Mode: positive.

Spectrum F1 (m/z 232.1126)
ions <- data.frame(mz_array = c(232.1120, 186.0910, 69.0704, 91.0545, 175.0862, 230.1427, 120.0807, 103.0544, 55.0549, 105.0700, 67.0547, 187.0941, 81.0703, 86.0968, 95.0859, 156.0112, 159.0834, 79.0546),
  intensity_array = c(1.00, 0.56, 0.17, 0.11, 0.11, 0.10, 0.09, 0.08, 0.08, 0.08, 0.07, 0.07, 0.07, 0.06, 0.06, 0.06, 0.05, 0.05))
Ranked ion formulas (unconfirmed): C14H15FNO+, score 0.32. Small ions: 95.0859 C7H11+, 86.0968 C5H12N+, 81.0703 C6H9+, 79.0546 C6H7+, 69.0704 C5H9+, 67.0547 C5H7+, 55.0549 C4H7+. RT = 2.4 min

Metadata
Species: Mus musculus
MS platform: Q Exactive Plus
Preparation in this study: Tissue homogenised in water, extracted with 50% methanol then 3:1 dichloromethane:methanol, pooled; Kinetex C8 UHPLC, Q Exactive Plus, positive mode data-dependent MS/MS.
Treatment: infected, vehicle (water)
Strain: C3H/HeJ
Method: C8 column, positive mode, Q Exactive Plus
Material: oesophagus
Time: 17 days after infection
Health: acute Chagas disease
Title: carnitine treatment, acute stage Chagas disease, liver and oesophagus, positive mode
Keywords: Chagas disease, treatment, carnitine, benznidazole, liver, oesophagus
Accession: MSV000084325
